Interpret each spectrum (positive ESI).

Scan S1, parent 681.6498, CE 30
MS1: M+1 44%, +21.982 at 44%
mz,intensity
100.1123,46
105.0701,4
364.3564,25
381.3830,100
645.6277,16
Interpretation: Composition C42H85N2O4+; not identified further. It comes off at 15.4 min.

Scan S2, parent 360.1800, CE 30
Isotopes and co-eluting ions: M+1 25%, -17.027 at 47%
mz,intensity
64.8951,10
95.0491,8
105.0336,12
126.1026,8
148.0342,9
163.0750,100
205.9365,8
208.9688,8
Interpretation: Tentative composition C20H26NO5+. Confidence 0.72. It comes off at 15.5 min.
Peak assignments: 163.0750 C10H11O2+ | 105.0336 C7H5O+ | 95.0491 C6H7O+
Structure candidates for C20H22O5 [M+NH4]+, most likely first: Di(propylene glycol) dibenzoate, CC(COCC(C)OC(=O)c1ccccc1)OC(=O)c1ccccc1 0.49 | 2-(2-benzoyloxypropoxy)propyl benzoate, CC(COC(=O)c1ccccc1)OCC(C)OC(=O)c1ccccc1 0.04 | other 0.47

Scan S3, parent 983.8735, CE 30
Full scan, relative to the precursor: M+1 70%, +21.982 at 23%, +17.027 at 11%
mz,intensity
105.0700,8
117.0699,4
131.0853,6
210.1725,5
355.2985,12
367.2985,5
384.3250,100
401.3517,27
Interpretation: By mass alone: 131.0853 C10H11+, 105.0700 C8H9+. It comes off at 15.5 min.

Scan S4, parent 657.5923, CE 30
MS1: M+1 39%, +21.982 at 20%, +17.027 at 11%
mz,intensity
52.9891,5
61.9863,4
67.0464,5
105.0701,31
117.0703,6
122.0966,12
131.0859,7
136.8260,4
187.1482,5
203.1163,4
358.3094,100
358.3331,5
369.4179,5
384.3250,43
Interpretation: Tentative composition C42H77N2O3+. It comes off at 15.5 min.

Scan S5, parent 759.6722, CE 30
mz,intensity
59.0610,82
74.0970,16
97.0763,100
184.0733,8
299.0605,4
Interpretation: By mass alone: 97.0763 C5H9N2+, 74.0970 C4H12N+. The spectrum may be mixed. It comes off at 15.5 min.

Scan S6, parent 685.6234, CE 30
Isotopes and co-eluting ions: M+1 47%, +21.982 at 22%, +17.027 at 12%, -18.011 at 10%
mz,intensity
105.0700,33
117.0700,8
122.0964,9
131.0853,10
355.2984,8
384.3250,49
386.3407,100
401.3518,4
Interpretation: Tentative composition C44H81N2O3+. It comes off at 15.5 min.

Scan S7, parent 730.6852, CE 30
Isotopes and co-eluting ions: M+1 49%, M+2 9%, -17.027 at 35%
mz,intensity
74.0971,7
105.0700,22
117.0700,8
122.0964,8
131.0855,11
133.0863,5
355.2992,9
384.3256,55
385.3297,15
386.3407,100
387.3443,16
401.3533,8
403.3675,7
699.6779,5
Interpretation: By mass alone: 131.0855 C10H11+, 122.0964 C8H12N+, 117.0700 C9H9+, 105.0700 C8H9+. It comes off at 15.5 min.

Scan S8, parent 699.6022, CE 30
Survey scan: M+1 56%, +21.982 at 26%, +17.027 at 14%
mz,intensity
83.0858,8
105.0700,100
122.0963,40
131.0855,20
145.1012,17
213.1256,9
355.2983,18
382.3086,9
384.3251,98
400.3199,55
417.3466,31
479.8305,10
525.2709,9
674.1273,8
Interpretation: Tentative composition C44H79N2O4+. It comes off at 15.5 min.

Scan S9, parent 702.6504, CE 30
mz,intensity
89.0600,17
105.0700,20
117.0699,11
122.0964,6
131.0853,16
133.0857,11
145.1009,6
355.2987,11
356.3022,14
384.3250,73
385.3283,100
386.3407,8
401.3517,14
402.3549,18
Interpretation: By mass alone: 145.1009 C11H13+, 133.0857 C6H13O3+, 131.0853 C10H11+, 122.0964 C8H12N+, 117.0699 C9H9+, 105.0700 C8H9+, 89.0600 C4H9O2+. The spectrum may be mixed. It comes off at 15.6 min.

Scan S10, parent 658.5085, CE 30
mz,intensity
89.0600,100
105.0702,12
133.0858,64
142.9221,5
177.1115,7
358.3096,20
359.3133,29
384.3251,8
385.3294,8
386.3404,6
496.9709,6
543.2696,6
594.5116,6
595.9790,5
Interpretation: C33H72NO11+; most likely C33H68O11 as [M+NH4]+. No structure assigned. Confidence 0.74. The spectrum may be mixed. It comes off at 15.6 min.
Peak assignments: 177.1115 C8H17O4+ | 133.0858 C6H13O3+ | 105.0702 C8H9+ | 89.0600 C4H9O2+
Structure candidates for C33H68O11 [M+NH4]+, most likely first: C13-Alcohol-10-ethoxylate, CCCCCCCCCCCCCOCCOCCOCCOCCOCCOCCOCCOCCOCCOCCO 0.38 | other 0.62

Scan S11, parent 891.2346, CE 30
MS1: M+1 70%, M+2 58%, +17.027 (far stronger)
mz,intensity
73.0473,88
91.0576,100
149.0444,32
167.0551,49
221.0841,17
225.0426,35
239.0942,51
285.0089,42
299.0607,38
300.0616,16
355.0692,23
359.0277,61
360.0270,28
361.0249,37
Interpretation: Likely siloxane background ion. Confidence 0.95. It comes off at 15.5 min.

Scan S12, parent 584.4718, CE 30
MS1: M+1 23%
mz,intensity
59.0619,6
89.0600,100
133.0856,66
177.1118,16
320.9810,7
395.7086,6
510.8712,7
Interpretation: [M+NH4]+ of C30H62O9; a weak lead is CCCCCCCCCCCCCCOCCOCCOCCOCCOCCOCCOCCOCCO or something close to it. Confidence 0.52. It comes off at 15.5 min.
Peak assignments: 177.1118 C8H17O4+ | 133.0856 C6H13O3+ | 89.0600 C4H9O2+
Structure candidates for C30H62O9 [M+NH4]+, most likely first: CCCCCCCCCCCCCCOCCOCCOCCOCCOCCOCCOCCOCCO 0.45 | other 0.55

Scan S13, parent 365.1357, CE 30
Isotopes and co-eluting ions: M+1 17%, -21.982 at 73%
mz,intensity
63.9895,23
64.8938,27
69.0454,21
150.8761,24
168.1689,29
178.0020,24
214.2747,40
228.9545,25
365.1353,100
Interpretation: Tentative composition C20H22NaO5+. Another ion of the same compound would help confirm this. Some main peaks are unassigned, so the spectrum may be mixed. It comes off at 15.5 min.

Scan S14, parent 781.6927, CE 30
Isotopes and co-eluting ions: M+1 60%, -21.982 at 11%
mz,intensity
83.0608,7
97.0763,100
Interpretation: By mass alone: 97.0763 C5H9N2+, 83.0608 C4H7N2+. It comes off at 15.5 min.

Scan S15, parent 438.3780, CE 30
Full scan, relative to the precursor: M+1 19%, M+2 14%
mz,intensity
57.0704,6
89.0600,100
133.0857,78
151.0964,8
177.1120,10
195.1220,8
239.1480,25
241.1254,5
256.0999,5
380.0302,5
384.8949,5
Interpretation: C23H52NO6+; most likely C23H48O6 as [M+NH4]+. No structure assigned. Confidence 0.89. It comes off at 15.5 min.
Peak assignments: 195.1220 C8H19O5+ | 151.0964 C6H15O4+ | 57.0704 C4H9+
Structure candidates for C23H48O6 [M+NH4]+, most likely first: 2-[2-[2-[2-(2-tridecoxyethoxy)ethoxy]ethoxy]ethoxy]ethanol, CCCCCCCCCCCCCOCCOCCOCCOCCOCCO 0.13 | CCCCCCCCCCCC(C)OCCOCCOCCOCCOCCO (in silico) 0.08 | CCCCCCCC(CCCCC)OCCOCCOCCOCCOCCO 0.03 | other 0.76

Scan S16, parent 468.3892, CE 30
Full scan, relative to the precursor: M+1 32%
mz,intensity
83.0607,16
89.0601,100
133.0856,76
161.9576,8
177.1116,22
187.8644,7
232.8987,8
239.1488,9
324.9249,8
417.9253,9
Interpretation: C24H54NO7+; most likely C24H50O7 as [M+NH4]+. No structure assigned. Confidence 0.73. It comes off at 15.5 min.
Peak assignments: 239.1488 C10H23O6+
Structure candidates for C24H50O7 [M+NH4]+, most likely first: Hexaethylene glycol monododecyl ether, CCCCCCCCCCCCOCCOCCOCCOCCOCCOCCO 0.31 | other 0.69

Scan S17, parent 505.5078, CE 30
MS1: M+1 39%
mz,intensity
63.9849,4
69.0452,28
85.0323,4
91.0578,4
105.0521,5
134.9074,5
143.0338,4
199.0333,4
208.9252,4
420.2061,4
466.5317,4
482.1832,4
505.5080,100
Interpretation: By mass alone: 143.0338 C6H7O4+, 69.0452 C3H5N2+. Formula candidates: C33H65N2O+, score 0.10. It comes off at 15.6 min.

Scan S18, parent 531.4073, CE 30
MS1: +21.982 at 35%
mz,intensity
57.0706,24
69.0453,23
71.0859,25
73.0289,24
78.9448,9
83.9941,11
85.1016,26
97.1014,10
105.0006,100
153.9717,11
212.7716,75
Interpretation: Tentative composition C30H59O5S+. Confidence 0.66. It comes off at 15.5 min.
Peak assignments: 105.0006 C3H5O2S+ | 97.1014 C7H13+ | 85.1016 C6H13+ | 73.0289 C3H5O2+ | 71.0859 C5H11+ | 57.0706 C4H9+
Structure candidates for C30H58O5S [M+H]+, most likely first: Didodecyl 3,3'-sulphinylbispropionate, CCCCCCCCCCCCOC(=O)CC[S+]([O-])CCC(=O)OCCCCCCCCCCCC 0.14 | CCCCCCCCCCCCOC(=O)CCSCCC(=O)OCCCCCCCCCCCCO (in silico) 0.03 | other 0.83

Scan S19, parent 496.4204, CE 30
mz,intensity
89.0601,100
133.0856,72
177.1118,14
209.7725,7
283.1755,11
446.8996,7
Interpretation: C26H58NO7+; most likely C26H54O7 as [M+NH4]+. No structure assigned. Confidence 0.90. It comes off at 15.6 min.
Peak assignments: 283.1755 C12H27O7+
Structure candidates for C26H54O7 [M+NH4]+, most likely first: 3,6,9,12,15,18-Hexaoxadotriacontan-1-ol, CCCCCCCCCCCCCCOCCOCCOCCOCCOCCOCCO 0.30 | CCCCCCCCCCCCC(C)OCCOCCOCCOCCOCCOCCO (in silico) 0.07 | other 0.63

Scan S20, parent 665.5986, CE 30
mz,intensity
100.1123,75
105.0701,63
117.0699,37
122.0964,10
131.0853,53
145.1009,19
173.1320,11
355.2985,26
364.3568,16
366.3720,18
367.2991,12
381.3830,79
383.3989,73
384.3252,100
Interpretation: By mass alone: 145.1009 C11H13+, 131.0853 C10H11+, 122.0964 C8H12N+, 117.0699 C9H9+, 105.0701 C8H9+, 100.1123 C6H14N+. The spectrum may be mixed. It comes off at 15.5 min.

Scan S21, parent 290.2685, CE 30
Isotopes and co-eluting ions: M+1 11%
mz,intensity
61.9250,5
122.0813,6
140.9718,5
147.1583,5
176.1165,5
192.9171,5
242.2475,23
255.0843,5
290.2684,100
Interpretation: Tentative composition C16H36NO3+. It comes off at 15.4 min.

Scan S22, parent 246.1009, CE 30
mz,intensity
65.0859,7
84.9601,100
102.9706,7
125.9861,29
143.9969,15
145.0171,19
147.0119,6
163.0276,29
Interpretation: Probably not a sample metabolite as such: calcium adduct ion, CaC9H20NO4+. Confidence 0.85. It comes off at 15.6 min.

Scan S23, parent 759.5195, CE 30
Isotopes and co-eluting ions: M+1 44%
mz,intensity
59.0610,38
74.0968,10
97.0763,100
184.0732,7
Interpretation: By mass alone: 97.0763 C5H9N2+, 74.0968 C4H12N+. It comes off at 15.6 min.

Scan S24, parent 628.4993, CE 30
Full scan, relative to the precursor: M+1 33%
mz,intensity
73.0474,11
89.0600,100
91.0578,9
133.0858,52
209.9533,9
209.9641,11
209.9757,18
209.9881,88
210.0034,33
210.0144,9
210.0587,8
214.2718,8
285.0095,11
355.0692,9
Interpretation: [M+NH4]+ of C32H66O10; a weak lead is CCCCCCCCCCCCCCOCCOCCOCCOCCOCCOCCOCCOCCOCCO or something close to it. It comes off at 15.4 min.

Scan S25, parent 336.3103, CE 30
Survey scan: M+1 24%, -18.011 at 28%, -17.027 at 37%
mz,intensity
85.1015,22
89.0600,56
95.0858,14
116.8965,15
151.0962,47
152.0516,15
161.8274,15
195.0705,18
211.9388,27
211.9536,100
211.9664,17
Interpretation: Composition C18H42NO4+; not identified further. This scan alone may not settle the call. Some main peaks are unassigned, so the spectrum may be mixed. It comes off at 15.5 min.

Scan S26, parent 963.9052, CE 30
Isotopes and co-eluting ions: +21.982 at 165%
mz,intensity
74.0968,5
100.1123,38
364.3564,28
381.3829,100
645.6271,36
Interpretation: By mass alone: 100.1123 C6H14N+, 74.0968 C4H12N+. It comes off at 15.5 min.

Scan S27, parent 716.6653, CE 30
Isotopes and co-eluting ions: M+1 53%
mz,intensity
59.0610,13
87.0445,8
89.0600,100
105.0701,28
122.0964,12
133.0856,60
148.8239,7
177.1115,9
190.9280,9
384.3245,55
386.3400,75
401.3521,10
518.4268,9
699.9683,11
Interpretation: By mass alone: 133.0856 C6H13O3+, 122.0964 C8H12N+, 105.0701 C8H9+, 89.0600 C4H9O2+, 87.0445 C4H7O2+. It comes off at 15.5 min.

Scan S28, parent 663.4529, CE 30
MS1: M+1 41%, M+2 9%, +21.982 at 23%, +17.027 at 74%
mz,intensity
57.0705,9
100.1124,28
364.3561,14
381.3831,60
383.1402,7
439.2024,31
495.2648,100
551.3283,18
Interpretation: C42H64O4P+; most likely C42H63O4P as [M+H]+. No structure assigned. Confidence 0.81. It comes off at 15.5 min.
Peak assignments: 551.3283 C34H48O4P+ | 495.2648 C30H40O4P+ | 439.2024 C26H32O4P+ | 383.1402 C22H24O4P+ | 57.0705 C4H9+
Structure candidates for C42H63O4P [M+H]+, most likely first: Tris(2,4-di-tert-butylphenyl)phosphate, CC(C)(C)c1ccc(OP(=O)(Oc2ccc(C(C)(C)C)cc2C(C)(C)C)Oc2ccc(C(C)(C)C)cc2C(C)(C)C)c(C(C)(C)C)c1 0.30 | tris(3,5-ditert-butylphenyl) phosphate, CC(C)(C)c1cc(OP(=O)(Oc2cc(C(C)(C)C)cc(C(C)(C)C)c2)Oc2cc(C(C)(C)C)cc(C(C)(C)C)c2)cc(C(C)(C)C)c1 0.03 | other 0.67

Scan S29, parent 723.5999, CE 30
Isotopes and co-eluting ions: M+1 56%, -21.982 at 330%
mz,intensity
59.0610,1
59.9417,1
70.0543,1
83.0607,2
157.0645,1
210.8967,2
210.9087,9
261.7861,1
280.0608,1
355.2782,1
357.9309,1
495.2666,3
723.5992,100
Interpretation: By mass alone: 157.0645 C11H9O+, 83.0607 C4H7N2+. It comes off at 15.5 min.

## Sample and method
Acquired on: Thermo Q Exactive HF-X Orbitrap
Preparation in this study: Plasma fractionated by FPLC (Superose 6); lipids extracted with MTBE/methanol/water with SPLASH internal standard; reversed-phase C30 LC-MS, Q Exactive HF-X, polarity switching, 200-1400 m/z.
Study design: Lipidomics of plasma lipoprotein fractions separated by size exclusion chromatography from transgenic mice carrying human PNPLA3 I148M or wild-type PNPLA3. The aim is to compare triglyceride abundance across VLDL fractions to assess VLDL secretion differences.
Run type: pooled QC
Method: reversed phase C30, polarity switching
Run details: material: Blood (plasma); sample source: Plasma VLDL Fraction
Dataset: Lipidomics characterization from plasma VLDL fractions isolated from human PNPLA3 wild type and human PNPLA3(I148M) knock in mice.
